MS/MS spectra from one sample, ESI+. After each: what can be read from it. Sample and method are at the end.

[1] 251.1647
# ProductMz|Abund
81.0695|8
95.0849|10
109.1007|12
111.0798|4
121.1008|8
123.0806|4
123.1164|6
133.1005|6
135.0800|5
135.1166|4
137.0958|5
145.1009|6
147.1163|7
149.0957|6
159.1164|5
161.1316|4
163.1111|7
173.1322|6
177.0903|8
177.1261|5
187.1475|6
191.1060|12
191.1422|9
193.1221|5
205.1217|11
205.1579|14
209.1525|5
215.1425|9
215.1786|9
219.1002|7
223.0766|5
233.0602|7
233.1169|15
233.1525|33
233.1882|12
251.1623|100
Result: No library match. Formula: undetermined. Losses from the precursor: 2 H2O to 215.1425, C2H6O to 205.1217. Fragments with one fitting formula: 173.1322 C13H17+, 163.1111 C11H15O+, 161.1316 C12H17+, 159.1164 C12H15+, 149.0957 C10H13O+, 147.1163 C11H15+, 145.1009 C11H13+, 137.0958 C9H13O+, 135.1166 C10H15+, 135.0800 C9H11O+, 133.1005 C10H13+, 123.1164 C9H15+, 121.1008 C9H13+, 111.0798 C7H11O+, 109.1007 C8H13+, 95.0849 C7H11+, 81.0695 C6H9+. tR 425 s.

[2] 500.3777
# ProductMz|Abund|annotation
56.9835|1|
57.0330|5|C3H5O+
59.0487|73|C3H7O+
73.0278|1|
99.0795|4|C6H11O+
101.0952|4|
109.0646|1|
115.0749|10|C6H11O2+
117.0904|100|C6H13O2+
135.0807|1|
135.1012|4|
145.0662|1|
157.1225|3|
165.0925|1|
175.1321|32|C9H19O3+
179.0691|2|
179.8467|1|
223.0986|2|
233.1790|7|
243.8561|1|
249.1732|1|
251.1910|3|
254.7639|1|
279.1620|1|
288.3235|1|
309.1412|2|
313.1011|1|
480.6526|1|
Result: [M+NH4]+ of C24H50O9, probably PPG (8), CC(O)COC(C)COC(C)COC(C)COC(C)COC(C)COC(C)COC(C)CO. Class: Organooxygen compounds. tR 428 s.
Ranked candidates for C24H50O9 [M+NH4]+: PPG (8), CC(O)COC(C)COC(C)COC(C)COC(C)COC(C)COC(C)COC(C)CO: 71%; CC(O)COC(C)COC(C)COC(C)COCC(C)OCC(C)OCC(C)OCC(C)O: 6%; something else: 23%

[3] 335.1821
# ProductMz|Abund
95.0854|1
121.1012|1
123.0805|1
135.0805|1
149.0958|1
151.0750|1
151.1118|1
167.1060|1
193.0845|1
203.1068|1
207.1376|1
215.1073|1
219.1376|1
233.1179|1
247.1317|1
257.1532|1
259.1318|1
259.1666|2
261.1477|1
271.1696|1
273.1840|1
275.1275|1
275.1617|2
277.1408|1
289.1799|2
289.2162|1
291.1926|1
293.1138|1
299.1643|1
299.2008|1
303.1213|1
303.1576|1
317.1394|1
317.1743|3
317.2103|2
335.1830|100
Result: Tentative composition C17H28NaO5+. A better scan would help confirm this. tR 432 s.

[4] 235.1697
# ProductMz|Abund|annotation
95.0486|7|C6H7O+ (loss of C9H16O)
107.0848|3|C8H11+ (loss of C7H12O2)
111.0531|2|
119.0851|3|C9H11+ (loss of C6H12O2)
121.0643|11|C8H9O+ (loss of C7H14O)
121.1004|3|C9H13+ (loss of C6H10O2)
133.1007|4|C10H13+ (loss of C5H10O2)
135.0800|3|C9H11O+ (loss of C6H12O)
135.1159|2|C10H15+ (loss of C5H8O2)
147.1162|5|C11H15+ (loss of C4H8O2)
149.0959|2|C10H13O+ (loss of C5H10O)
151.0312|30|
151.0748|3|C9H11O2+ (loss of C6H12)
159.1162|6|C12H15+ (loss of C3H8O2)
161.0589|3|
161.0955|7|C11H13O+ (loss of C4H10O)
161.1321|3|C12H17+ (loss of C3H6O2)
163.0748|18|C10H11O2+ (loss of C5H12)
173.1320|3|C13H17+ (loss of C2H6O2)
175.0746|5|
175.1111|8|C12H15O+ (loss of C3H8O)
175.1478|7|C13H19+ (loss of C2H4O2)
177.0901|4|C11H13O2+ (loss of C4H10)
177.1268|5|C12H17O+ (loss of C3H6O)
179.1062|3|C11H15O2+ (loss of C4H8)
189.1268|6|C13H17O+ (loss of C2H6O)
189.1631|5|C14H21+ (loss of CH2O2)
191.1426|4|C13H19O+ (loss of C2H4O)
193.1220|6|C12H17O2+ (loss of C3H6)
199.1474|6|C15H19+ (loss of 2 H2O)
207.0801|3|
207.1367|3|C13H19O2+ (loss of C2H4)
217.0854|3|
217.1219|8|
217.1580|26|C15H21O+ (loss of H2O)
235.1679|100|precursor
Result: The ion is C15H23O2+. tR 433 s.

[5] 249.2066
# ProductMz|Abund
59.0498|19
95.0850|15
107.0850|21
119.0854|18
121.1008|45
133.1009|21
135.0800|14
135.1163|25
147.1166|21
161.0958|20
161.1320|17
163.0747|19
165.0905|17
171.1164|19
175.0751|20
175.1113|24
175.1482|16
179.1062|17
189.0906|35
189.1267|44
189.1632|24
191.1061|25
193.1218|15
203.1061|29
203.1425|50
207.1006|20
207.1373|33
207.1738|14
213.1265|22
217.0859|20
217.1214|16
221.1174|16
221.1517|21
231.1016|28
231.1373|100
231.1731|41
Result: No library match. Formula: undetermined. tR 438 s.

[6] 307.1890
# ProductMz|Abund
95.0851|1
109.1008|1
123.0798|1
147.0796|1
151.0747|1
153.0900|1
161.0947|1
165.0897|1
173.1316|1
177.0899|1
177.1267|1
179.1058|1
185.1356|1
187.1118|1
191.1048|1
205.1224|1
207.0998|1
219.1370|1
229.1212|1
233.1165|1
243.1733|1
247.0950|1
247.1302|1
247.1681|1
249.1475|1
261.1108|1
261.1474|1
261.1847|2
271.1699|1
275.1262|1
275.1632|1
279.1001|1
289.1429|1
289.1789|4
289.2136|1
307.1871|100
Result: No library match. Formula: undetermined. Losses from the precursor: H2O to 289.1789, CH4O to 275.1632, C2H6O to 261.1474, C2H4O2 to 247.1681. Fragments with one fitting formula: 173.1316 C13H17+, 147.0796 C10H11O+, 123.0798 C8H11O+, 109.1008 C8H13+, 95.0851 C7H11+. tR 438 s.

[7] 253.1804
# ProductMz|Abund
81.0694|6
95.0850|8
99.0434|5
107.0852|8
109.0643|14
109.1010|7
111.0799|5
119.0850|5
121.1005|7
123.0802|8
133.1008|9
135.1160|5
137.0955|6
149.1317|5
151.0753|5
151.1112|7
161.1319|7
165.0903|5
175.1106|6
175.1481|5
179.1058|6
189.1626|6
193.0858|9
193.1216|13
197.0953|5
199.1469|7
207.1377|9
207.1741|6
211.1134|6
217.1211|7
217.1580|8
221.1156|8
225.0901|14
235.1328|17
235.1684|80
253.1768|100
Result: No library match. Formula: undetermined. Losses from the precursor: C2H6O to 207.1377. Fragments with one fitting formula: 165.0903 C10H13O2+, 161.1319 C12H17+, 151.1112 C10H15O+, 151.0753 C9H11O2+, 149.1317 C11H17+, 137.0955 C9H13O+, 135.1160 C10H15+, 133.1008 C10H13+, 123.0802 C8H11O+, 121.1005 C9H13+, 119.0850 C9H11+, 111.0799 C7H11O+, 109.1010 C8H13+, 109.0643 C7H9O+, 107.0852 C8H11+, 99.0434 C5H7O2+, 95.0850 C7H11+, 81.0694 C6H9+. tR 439 s.

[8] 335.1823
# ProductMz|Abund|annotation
93.0696|1|
95.0852|1|
107.0853|1|
109.1008|1|C8H13+
119.0850|1|
121.1007|1|C9H13+
123.0801|2|C8H11O+
133.0642|1|
135.0799|1|
137.0957|3|C9H13O+ (loss of C8H15NaO4)
147.0802|1|C10H11O+ (loss of C7H17NaO4)
151.0747|1|C9H11O2+ (loss of C8H17NaO3)
151.1111|3|C10H15O+ (loss of C7H13NaO4)
165.0904|11|C10H13O2+ (loss of C7H15NaO3)
175.0745|1|C11H11O2+ (loss of C6H17NaO3)
177.0902|1|
183.1010|23|C10H15O3+ (loss of C7H13NaO2)
193.0853|9|C11H13O3+ (loss of C6H15NaO2)
206.0357|1|
211.0958|1|
217.1583|1|
221.1528|5|C14H21O2+ (loss of C3H7NaO3)
243.1378|1|
271.2047|2|
275.1281|1|
275.1628|2|C17H23O3+ (loss of H5NaO2)
289.1812|1|
289.2122|1|
291.1937|1|
293.1353|1|C14H22NaO5+ (loss of C3H6)
299.1650|1|
299.1996|3|
303.1572|2|
317.1730|3|
317.2101|3|
335.1822|100|precursor
Result: Tentative composition C17H28NaO5+. A better scan would help confirm this. tR 439 s.

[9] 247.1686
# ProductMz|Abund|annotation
121.1005|2|C9H13+ (loss of C7H10O2)
125.0594|2|C7H9O2+ (loss of C9H14)
133.1006|2|C10H13+ (loss of C6H10O2)
135.0803|5|C9H11O+ (loss of C7H12O)
145.1013|3|C11H13+ (loss of C5H10O2)
147.0799|2|C10H11O+ (loss of C6H12O)
159.0797|2|C11H11O+ (loss of C5H12O)
159.1164|3|C12H15+ (loss of C4H8O2)
169.1008|7|C13H13+ (loss of C3H10O2)
173.0956|4|C12H13O+ (loss of C4H10O)
173.1321|5|C13H17+ (loss of C3H6O2)
174.1403|2|
177.0905|2|C11H13O2+ (loss of C5H10)
183.1165|4|C14H15+ (loss of C2H8O2)
187.0744|2|
187.1114|6|C13H15O+ (loss of C3H8O)
187.1476|7|C14H19+ (loss of C2H4O2)
189.0907|2|C12H13O2+ (loss of C4H10)
189.1269|8|C13H17O+ (loss of C3H6O)
191.1061|8|C12H15O2+ (loss of C4H8)
201.1274|3|C14H17O+ (loss of C2H6O)
201.1631|4|C15H21+ (loss of CH2O2)
203.1064|2|C13H15O2+ (loss of C3H8)
203.1427|6|C14H19O+ (loss of C2H4O)
205.0850|2|
205.1218|8|C13H17O2+ (loss of C3H6)
205.1582|9|C14H21O+ (loss of C2H2O)
211.1113|29|
211.1475|2|C16H19+ (loss of 2 H2O)
219.1008|2|
219.1363|3|C14H19O2+ (loss of C2H4)
219.1737|2|C15H23O+ (loss of CO)
229.0892|2|
229.1221|19|
229.1579|19|C16H21O+ (loss of H2O)
247.1682|100|precursor
Result: The ion is C16H23O2+. tR 447 s.

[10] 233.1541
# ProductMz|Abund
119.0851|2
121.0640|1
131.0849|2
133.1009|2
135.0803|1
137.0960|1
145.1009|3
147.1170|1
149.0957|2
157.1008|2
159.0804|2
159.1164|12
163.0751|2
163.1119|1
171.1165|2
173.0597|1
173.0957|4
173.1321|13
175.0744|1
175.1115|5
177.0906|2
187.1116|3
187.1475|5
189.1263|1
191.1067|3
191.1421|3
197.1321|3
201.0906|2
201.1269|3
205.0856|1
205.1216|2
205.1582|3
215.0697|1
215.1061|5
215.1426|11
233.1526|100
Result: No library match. Formula: undetermined. Losses from the precursor: H2O to 215.1426, C3H6 to 191.1067, CH2O2 to 187.1475, C2H4O2 to 173.1321. Fragments with one fitting formula: 173.1321 C13H17+, 171.1165 C13H15+, 159.1164 C12H15+, 157.1008 C12H13+, 149.0957 C10H13O+, 145.1009 C11H13+, 137.0960 C9H13O+, 135.0803 C9H11O+, 133.1009 C10H13+, 131.0849 C10H11+, 121.0640 C8H9O+, 119.0851 C9H11+. tR 453 s.

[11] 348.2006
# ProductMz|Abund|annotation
113.0592|100|C6H9O2+
Result: Tentative composition C16H30NO7+. A better scan would help confirm this. tR 457 s.

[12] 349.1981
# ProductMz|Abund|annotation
97.0646|1|C6H9O+
107.0852|1|C8H11+
109.0644|1|C7H9O+
109.1005|1|C8H13+
121.1008|1|C9H13+
137.0958|1|C9H13O+
149.0948|1|C10H13O+
151.0745|1|C9H11O2+ (loss of C9H19NaO3)
173.0955|1|C12H13O+ (loss of C6H17NaO4)
173.1322|1|C13H17+ (loss of C5H13NaO5)
179.0677|1|C8H12NaO3+ (loss of C10H18O2)
179.1045|1|C9H16NaO2+ (loss of C9H14O3)
193.0838|1|C9H14NaO3+ (loss of C9H16O2)
195.0997|1|
205.1213|1|C13H17O2+ (loss of C5H13NaO3)
207.1000|1|C12H15O3+ (loss of C6H15NaO2)
215.1429|1|C15H19O+ (loss of C3H11NaO4)
217.1211|1|
219.1369|1|C14H19O2+ (loss of C4H11NaO3)
221.1150|1|
223.0936|1|C10H16NaO4+ (loss of C8H14O)
247.1318|1|C15H19O3+ (loss of C3H11NaO2)
257.1889|1|C18H25O+ (loss of H5NaO4)
271.1675|1|C18H23O2+ (loss of H7NaO3)
285.1830|1|
289.1418|1|
289.1784|2|C18H25O3+ (loss of H5NaO2)
303.1962|2|
305.1730|1|
305.2080|1|C17H30NaO3+ (loss of CO2)
313.1783|1|
317.1351|1|
317.1724|1|
331.1891|4|
331.2250|1|
349.1969|100|precursor
Result: Tentative composition C18H30NaO5+. A better scan would help confirm this. tR 476 s.
Ranked candidates for C18H30O5 [M+Na]+: CC1C(O)C=C2CCCCC2C1CCC(O)CC(O)CC(=O)O: 10%; something else: 90%

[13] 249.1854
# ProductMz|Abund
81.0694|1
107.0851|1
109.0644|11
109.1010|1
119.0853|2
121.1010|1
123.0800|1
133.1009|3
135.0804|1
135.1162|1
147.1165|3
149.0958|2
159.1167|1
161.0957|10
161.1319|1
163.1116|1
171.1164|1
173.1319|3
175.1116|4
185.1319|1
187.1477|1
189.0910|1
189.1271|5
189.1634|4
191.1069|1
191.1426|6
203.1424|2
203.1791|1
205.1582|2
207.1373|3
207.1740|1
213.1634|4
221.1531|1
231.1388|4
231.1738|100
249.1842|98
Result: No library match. Formula: undetermined. Losses from the precursor: H2O to 231.1738. Fragments with one fitting formula: 109.0644 C7H9O+. tR 479 s.

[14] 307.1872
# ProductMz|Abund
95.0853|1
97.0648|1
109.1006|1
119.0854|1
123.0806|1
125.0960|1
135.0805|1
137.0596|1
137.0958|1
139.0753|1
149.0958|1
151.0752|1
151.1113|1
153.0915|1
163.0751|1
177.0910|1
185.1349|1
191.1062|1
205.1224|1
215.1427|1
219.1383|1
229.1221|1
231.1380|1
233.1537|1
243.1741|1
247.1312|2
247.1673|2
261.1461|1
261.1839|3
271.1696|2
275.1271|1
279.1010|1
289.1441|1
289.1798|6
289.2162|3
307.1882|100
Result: The ion is C16H28NaO4+. A better scan would help confirm this. tR 483 s.

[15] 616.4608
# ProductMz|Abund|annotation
57.0339|4|
59.0465|10|
59.0495|64|C3H7O+
99.0801|3|
101.0954|5|C6H13O+
115.0747|12|C6H11O2+
117.0905|100|C6H13O2+
135.1004|3|
157.1209|2|
175.1324|27|C9H19O3+
233.1738|7|C12H25O4+
514.3854|2|
Result: Tentatively PPG (10), CC(O)COC(C)COC(C)COC(C)COC(C)COC(C)COC(C)COC(C)COC(C)COC(C)CO (C30H62O11, [M+NH4]+). tR 500 s.
Ranked candidates for C30H62O11 [M+NH4]+: PPG (10), CC(O)COC(C)COC(C)COC(C)COC(C)COC(C)COC(C)COC(C)COC(C)COC(C)CO: 65%; CC(O)COC(C)COC(C)COC(C)COC(C)COCC(C)OCC(C)OCC(C)OCC(C)OCC(C)O: 7%; something else: 28%

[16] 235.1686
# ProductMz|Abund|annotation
81.0694|4|C6H9+ (loss of C9H14O2)
95.0850|10|C7H11+ (loss of C8H12O2)
107.0849|5|C8H11+ (loss of C7H12O2)
109.1008|6|C8H13+ (loss of C7H10O2)
119.0850|4|C9H11+ (loss of C6H12O2)
121.1007|9|C9H13+ (loss of C6H10O2)
123.1162|4|C9H15+ (loss of C6H8O2)
133.1009|6|C10H13+ (loss of C5H10O2)
135.1164|10|C10H15+ (loss of C5H8O2)
137.0959|3|C9H13O+ (loss of C6H10O)
147.1162|7|C11H15+ (loss of C4H8O2)
149.1319|3|C11H17+ (loss of C4H6O2)
151.0385|6|
151.0748|3|C9H11O2+ (loss of C6H12)
151.1112|3|C10H15O+ (loss of C5H8O)
159.1159|5|C12H15+ (loss of C3H8O2)
161.0955|5|C11H13O+ (loss of C4H10O)
161.1320|6|C12H17+ (loss of C3H6O2)
173.1319|3|C13H17+ (loss of C2H6O2)
175.0748|3|
175.1113|7|C12H15O+ (loss of C3H8O)
175.1475|9|C13H19+ (loss of C2H4O2)
177.1271|5|C12H17O+ (loss of C3H6O)
179.1061|3|C11H15O2+ (loss of C4H8)
189.1267|4|C13H17O+ (loss of C2H6O)
189.1630|8|C14H21+ (loss of CH2O2)
191.1424|9|C13H19O+ (loss of C2H4O)
193.1214|4|C12H17O2+ (loss of C3H6)
193.1579|3|C13H21O+ (loss of C2H2O)
199.1478|6|C15H19+ (loss of 2 H2O)
207.1739|3|C14H23O+ (loss of CO)
217.0849|5|
217.1221|7|
217.1581|16|C15H21O+ (loss of H2O)
217.1944|14|
235.1681|100|precursor
Result: Tentatively Valerenic acid, CC(=CC1CCC(C)C2CCC(C)=C12)C(=O)O (C15H22O2, [M+H]+). tR 504 s.
Ranked candidates for C15H22O2 [M+H]+: Valerenic acid, CC(=CC1CCC(C)C2CCC(C)=C12)C(=O)O: 63%; something else: 37%

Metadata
Source given for the study: environmental samples
Mass spectrometer: LTQ Orbitrap Elite
Material: sea spray aerosol on filter
Dataset: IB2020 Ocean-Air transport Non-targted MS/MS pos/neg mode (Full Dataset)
